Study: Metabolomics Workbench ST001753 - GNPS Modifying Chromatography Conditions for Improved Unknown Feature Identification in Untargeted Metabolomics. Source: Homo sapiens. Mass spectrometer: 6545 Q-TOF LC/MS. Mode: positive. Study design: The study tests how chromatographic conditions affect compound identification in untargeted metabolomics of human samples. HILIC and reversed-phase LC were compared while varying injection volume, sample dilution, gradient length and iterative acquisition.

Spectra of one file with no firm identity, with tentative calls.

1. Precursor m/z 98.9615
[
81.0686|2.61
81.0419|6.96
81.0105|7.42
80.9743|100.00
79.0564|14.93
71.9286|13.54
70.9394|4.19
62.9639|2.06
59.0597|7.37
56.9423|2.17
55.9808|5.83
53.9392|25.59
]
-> Likely inorganic or metal-containing ion. Confidence 0.80.

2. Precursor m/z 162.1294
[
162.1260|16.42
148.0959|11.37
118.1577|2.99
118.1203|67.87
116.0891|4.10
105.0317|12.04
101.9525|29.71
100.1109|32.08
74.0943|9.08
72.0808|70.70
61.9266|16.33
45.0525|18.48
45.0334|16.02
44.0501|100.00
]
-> Small ions: 72.0808 C4H10N+. No formula scored well. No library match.

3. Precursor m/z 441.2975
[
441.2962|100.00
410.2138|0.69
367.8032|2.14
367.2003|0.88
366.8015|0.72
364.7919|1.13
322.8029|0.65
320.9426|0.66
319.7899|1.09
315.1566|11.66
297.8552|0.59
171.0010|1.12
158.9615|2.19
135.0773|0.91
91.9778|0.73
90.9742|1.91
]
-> Likely formula C26H42O4 ([M+Na]+, ion C26H42NaO4+). Class: Benzene and substituted derivatives. Confidence 0.70.
Annotated peaks: 135.0773 C7H12NaO+; 315.1566 C17H24NaO4+; 441.2962 precursor
Ranked candidates for C26H42O4 [M+Na]+: Diisononyl phthalate, CC(C)CCCCCCOC(=O)c1ccccc1C(=O)OCCCCCCC(C)C 0.23; Bis(3,5,5-trimethylhexyl) phthalate, CC(CCOC(=O)c1ccccc1C(=O)OCCC(C)CC(C)(C)C)CC(C)(C)C 0.06; bis(2-ethylheptyl) benzene-1,2-dicarboxylate, CCCCCC(CC)COC(=O)c1ccccc1C(=O)OCC(CC)CCCCC 0.05; none of these 0.66

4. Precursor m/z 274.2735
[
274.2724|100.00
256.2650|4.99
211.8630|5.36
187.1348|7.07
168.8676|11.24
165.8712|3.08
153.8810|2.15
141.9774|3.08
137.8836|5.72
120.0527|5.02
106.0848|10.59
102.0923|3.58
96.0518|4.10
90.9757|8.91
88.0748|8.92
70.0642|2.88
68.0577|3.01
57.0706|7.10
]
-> Composition C16H36NO2+; not identified further.

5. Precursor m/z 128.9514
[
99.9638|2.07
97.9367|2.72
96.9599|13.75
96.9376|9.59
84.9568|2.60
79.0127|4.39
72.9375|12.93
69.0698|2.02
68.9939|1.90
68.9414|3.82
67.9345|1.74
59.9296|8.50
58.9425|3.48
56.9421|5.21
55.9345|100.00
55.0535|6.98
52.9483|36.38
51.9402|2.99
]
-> Likely inorganic or metal-containing ion. Confidence 0.80.

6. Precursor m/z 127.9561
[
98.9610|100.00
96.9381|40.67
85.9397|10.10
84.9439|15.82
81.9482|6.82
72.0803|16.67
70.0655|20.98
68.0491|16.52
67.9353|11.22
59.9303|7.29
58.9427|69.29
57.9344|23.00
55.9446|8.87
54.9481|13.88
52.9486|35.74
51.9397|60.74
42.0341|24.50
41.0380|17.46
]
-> Likely inorganic or metal-containing ion. Confidence 0.80.

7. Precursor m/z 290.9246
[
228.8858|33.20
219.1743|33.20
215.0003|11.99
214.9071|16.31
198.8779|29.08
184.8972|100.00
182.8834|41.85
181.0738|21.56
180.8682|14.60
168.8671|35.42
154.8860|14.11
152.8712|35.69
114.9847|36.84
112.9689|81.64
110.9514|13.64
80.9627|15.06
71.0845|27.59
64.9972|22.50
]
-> Likely inorganic or metal-containing ion. Confidence 0.65.

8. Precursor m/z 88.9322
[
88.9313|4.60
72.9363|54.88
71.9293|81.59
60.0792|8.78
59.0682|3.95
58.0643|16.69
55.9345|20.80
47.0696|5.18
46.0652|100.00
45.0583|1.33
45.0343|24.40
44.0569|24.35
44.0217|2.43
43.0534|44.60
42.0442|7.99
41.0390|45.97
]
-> Probably not a sample metabolite as such: iron adduct ion, FeHO2+. Confidence 0.97.
